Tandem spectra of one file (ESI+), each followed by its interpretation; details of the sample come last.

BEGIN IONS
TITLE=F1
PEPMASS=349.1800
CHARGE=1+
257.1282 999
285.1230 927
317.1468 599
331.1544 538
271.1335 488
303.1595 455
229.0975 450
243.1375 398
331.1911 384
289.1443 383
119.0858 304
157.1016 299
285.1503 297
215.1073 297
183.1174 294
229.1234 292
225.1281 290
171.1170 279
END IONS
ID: Probably not a sample metabolite as such: calcium adduct ion, CaC17H29N2O3+. Estimated probability 0.54. Elutes at 424 s.

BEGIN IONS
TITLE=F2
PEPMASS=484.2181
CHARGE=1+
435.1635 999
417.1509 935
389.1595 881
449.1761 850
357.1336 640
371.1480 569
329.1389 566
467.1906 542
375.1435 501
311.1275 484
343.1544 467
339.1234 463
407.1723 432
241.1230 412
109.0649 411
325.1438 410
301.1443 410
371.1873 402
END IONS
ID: Ion C23H34NO10+, likely [M+NH4]+ of C23H30O10; structure open. Estimated probability 0.92. Elutes at 424 s.
Peak formulas, by exact mass: 109.0649: C7H9O+; 241.1230: C16H17O2+; 301.1443: C18H21O4+; 325.1438: C20H21O4+; 339.1234: C20H19O5+; 343.1544: C20H23O5+; 357.1336: C20H21O6+; 371.1480: C21H23O6+; 371.1873: C22H27O5+; 375.1435: C20H23O7+; 389.1595: C21H25O7+ (loss of C2H9NO3); 467.1906: C23H31O10+ (loss of NH3)

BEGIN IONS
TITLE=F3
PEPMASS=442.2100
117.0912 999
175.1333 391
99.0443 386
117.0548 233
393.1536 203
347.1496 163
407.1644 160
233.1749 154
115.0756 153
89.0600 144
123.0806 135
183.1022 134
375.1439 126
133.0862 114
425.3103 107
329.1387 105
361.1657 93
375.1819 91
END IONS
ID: By mass alone: 133.0862 C6H13O3+, 123.0806 C8H11O+, 117.0912 C6H13O2+, 117.0548 C5H9O3+, 115.0756 C6H11O2+, 99.0443 C5H7O2+, 89.0600 C4H9O2+. Formula: undetermined. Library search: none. Elutes at 426 s.

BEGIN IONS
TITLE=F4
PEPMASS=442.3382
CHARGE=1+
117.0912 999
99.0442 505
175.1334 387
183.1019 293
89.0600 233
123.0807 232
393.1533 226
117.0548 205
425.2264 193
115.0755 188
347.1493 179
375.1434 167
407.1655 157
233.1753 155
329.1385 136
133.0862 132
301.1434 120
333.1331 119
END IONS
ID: [M+NH4]+ of C21H44O8; a weak lead is PPG (7), CC(O)COC(C)COC(C)COC(C)COC(C)COC(C)COC(C)CO or something close to it. Estimated probability 0.54. Elutes at 426 s.
Ranked candidates for C21H44O8 [M+NH4]+: PPG (7), CC(O)COC(C)COC(C)COC(C)COC(C)COC(C)COC(C)CO: 0.08; OCCCOCCCOCCCOCCCOCCCOCCCOCCCO: 0.03; something else: 0.89
Peak formulas, by exact mass: 89.0600: C4H9O2+; 99.0442: C5H7O2+; 115.0755: C6H11O2+; 117.0548: C5H9O3+; 117.0912: C6H13O2+; 123.0807: C8H11O+; 133.0862: C6H13O3+; 175.1334: C9H19O3+; 183.1019: C10H15O3+; 233.1753: C12H25O4+

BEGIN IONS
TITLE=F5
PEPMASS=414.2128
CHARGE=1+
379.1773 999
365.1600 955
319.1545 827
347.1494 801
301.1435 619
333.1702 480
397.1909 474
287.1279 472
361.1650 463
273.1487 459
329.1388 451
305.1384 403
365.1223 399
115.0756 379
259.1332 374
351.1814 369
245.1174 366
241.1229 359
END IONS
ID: Ion C20H32NO8+, likely [M+NH4]+ of C20H28O8; structure open. Estimated probability 0.99. Elutes at 426 s.
Peak formulas, by exact mass: 115.0756: C6H11O2+; 273.1487: C17H21O3+; 287.1279: C17H19O4+; 301.1435: C18H21O4+; 305.1384: C17H21O5+; 319.1545: C18H23O5+ (loss of C2H9NO3); 329.1388: C19H21O5+ (loss of CH11NO3); 333.1702: C19H25O5+ (loss of CH7NO3); 347.1494: C19H23O6+ (loss of CH9NO2); 351.1814: C19H27O6+ (loss of CH5NO2); 361.1650: C20H25O6+ (loss of 2 H2O + NH3); 365.1600: C19H25O7+ (loss of CH7NO)

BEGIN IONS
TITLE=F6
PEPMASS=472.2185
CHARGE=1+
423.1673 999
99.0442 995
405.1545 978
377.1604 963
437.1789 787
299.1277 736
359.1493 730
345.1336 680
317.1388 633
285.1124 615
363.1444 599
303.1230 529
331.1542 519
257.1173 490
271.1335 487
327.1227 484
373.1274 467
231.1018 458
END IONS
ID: Ion C22H34NO10+, likely [M+NH4]+ of C22H30O10; structure open. Estimated probability 0.97. Elutes at 427 s.
Peak formulas, by exact mass: 99.0442: C5H7O2+; 231.1018: C14H15O3+; 257.1173: C16H17O3+; 327.1227: C19H19O5+; 331.1542: C19H23O5+; 345.1336: C19H21O6+; 359.1493: C20H23O6+; 363.1444: C19H23O7+; 373.1274: C20H21O7+ (loss of C2H13NO3); 377.1604: C20H25O7+ (loss of C2H9NO3); 405.1545: C21H25O8+ (loss of CH9NO2)

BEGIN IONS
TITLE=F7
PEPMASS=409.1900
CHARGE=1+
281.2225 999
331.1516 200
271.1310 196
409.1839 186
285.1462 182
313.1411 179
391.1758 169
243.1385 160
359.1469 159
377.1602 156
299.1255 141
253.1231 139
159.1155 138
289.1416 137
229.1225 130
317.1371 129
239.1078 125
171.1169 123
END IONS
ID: Probably not a sample metabolite as such: calcium adduct ion, CaC17H36NO5Cl+. This scan alone may not settle the call. Estimated probability 0.79. Elutes at 427 s.

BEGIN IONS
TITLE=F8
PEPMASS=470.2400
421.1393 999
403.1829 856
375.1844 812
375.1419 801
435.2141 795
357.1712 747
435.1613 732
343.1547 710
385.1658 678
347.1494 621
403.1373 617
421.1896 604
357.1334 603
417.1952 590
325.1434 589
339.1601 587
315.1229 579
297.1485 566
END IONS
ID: Composition C23H36NO9+; not identified further. Elutes at 436 s.

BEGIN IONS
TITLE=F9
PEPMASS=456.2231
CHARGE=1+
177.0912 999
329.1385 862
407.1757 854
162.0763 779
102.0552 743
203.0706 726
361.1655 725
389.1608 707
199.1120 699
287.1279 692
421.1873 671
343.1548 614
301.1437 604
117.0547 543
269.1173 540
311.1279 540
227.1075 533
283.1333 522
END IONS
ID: Tentative composition C22H34NO9+. Estimated probability 0.79. Elutes at 436 s.
Peak formulas, by exact mass: 117.0547: C5H9O3+; 162.0763: C6H12NO4+; 177.0912: C11H13O2+; 199.1120: C14H15O+; 203.0706: C12H11O3+; 227.1075: C15H15O2+; 311.1279: C19H19O4+; 329.1385: C19H21O5+; 343.1548: C20H23O5+; 361.1655: C20H25O6+ (loss of C2H9NO3); 389.1608: C21H25O7+ (loss of CH9NO2); 421.1873: C22H29O8+ (loss of H2O + NH3)

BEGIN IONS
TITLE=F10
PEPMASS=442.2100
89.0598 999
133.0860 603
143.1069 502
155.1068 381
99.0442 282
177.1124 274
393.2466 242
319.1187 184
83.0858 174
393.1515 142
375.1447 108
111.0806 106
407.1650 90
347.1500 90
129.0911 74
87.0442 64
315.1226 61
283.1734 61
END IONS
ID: By mass alone: 155.1068 C9H15O2+, 143.1069 C8H15O2+, 133.0860 C6H13O3+, 129.0911 C7H13O2+, 111.0806 C7H11O+, 99.0442 C5H7O2+, 89.0598 C4H9O2+, 87.0442 C4H7O2+, 83.0858 C6H11+. Possible markers: 133.0860 (polyethylene glycol unit), 89.0598 (polyethylene glycol unit). Formula: undetermined. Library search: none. Elutes at 438 s.

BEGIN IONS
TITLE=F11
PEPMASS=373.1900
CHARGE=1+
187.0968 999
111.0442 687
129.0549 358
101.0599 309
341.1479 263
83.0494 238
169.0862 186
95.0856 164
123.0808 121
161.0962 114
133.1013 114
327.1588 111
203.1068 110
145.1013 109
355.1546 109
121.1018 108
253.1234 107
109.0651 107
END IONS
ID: The ion at 187.0968 would be the monomer if this is a proton-bound dimer. By mass alone: 145.1013 C11H13+, 133.1013 C10H13+, 129.0549 C6H9O3+, 123.0808 C8H11O+, 121.1018 C9H13+, 111.0442 C6H7O2+, 109.0651 C7H9O+, 101.0599 C5H9O2+, 95.0856 C7H11+, 83.0494 C5H7O+. Formula: undetermined. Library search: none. Elutes at 439 s.

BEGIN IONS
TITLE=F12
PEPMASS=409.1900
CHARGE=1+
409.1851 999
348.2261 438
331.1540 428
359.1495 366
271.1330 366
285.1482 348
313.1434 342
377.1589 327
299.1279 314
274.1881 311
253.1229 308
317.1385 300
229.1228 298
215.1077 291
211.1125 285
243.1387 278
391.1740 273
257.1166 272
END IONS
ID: Probably not a sample metabolite as such: calcium adduct ion, CaC17H36NO5Cl+. Estimated probability 0.66. Elutes at 442 s.

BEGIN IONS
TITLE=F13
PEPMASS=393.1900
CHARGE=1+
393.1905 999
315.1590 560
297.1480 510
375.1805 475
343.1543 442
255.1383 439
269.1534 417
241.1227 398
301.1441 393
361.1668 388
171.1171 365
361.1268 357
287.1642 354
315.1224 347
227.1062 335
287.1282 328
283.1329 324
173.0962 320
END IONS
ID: Ion C21H29O7+, likely [M+H]+ of C21H28O7; structure open. Estimated probability 0.88. Elutes at 442 s.
Peak formulas, by exact mass: 171.1171: C13H15+; 173.0962: C12H13O+; 227.1062: C15H15O2+; 241.1227: C16H17O2+; 255.1383: C17H19O2+; 269.1534: C18H21O2+; 283.1329: C18H19O3+; 287.1282: C17H19O4+; 287.1642: C18H23O3+; 297.1480: C19H21O3+ (loss of C2H8O4); 301.1441: C18H21O4+ (loss of C3H8O3); 315.1224: C18H19O5+ (loss of C3H10O2); 315.1590: C19H23O4+ (loss of C2H6O3); 343.1543: C20H23O5+ (loss of CH6O2); 375.1805: C21H27O6+ (loss of H2O); 393.1905: C21H29O7+ (precursor)

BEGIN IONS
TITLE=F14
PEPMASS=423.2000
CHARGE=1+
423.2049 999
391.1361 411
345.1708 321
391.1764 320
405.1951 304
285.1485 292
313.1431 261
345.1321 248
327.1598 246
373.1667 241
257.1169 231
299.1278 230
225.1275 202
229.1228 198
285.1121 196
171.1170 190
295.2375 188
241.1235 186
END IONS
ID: Ion C22H31O8+, likely [M+H]+ of C22H30O8; structure open. This scan alone may not settle the call. Estimated probability 0.83. Elutes at 443 s.
Peak formulas, by exact mass: 171.1170: C13H15+; 225.1275: C16H17O+; 229.1228: C15H17O2+; 241.1235: C16H17O2+; 257.1169: C16H17O3+; 285.1485: C18H21O3+; 313.1431: C19H21O4+; 327.1598: C20H23O4+ (loss of C2H8O4); 345.1708: C20H25O5+ (loss of C2H6O3); 391.1764: C21H27O7+ (loss of CH4O); 423.2049: C22H31O8+ (precursor)

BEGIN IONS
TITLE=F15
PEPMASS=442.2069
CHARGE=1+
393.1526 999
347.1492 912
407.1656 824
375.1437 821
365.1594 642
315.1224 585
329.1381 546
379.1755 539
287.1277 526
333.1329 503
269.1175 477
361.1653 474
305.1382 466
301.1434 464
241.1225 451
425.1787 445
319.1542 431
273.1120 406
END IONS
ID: Composition C21H32NO9+; not identified further. Estimated probability 1.00. Elutes at 444 s.
Peak formulas, by exact mass: 241.1225: C16H17O2+; 301.1434: C18H21O4+; 305.1382: C17H21O5+; 315.1224: C18H19O5+; 319.1542: C18H23O5+; 329.1381: C19H21O5+; 333.1329: C18H21O6+; 347.1492: C19H23O6+ (loss of C2H9NO3); 361.1653: C20H25O6+ (loss of CH7NO3); 365.1594: C19H25O7+ (loss of C2H7NO2); 375.1437: C20H23O7+ (loss of CH9NO2); 379.1755: C20H27O7+ (loss of CH5NO2)

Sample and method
Source given for the study: environmental samples
MS platform: Q Exactive
Setting: coral reef, Moorea
Material: reef seawater dissolved organic matter (PPL extract)
Extract: solid-phase extraction (PPL)
Data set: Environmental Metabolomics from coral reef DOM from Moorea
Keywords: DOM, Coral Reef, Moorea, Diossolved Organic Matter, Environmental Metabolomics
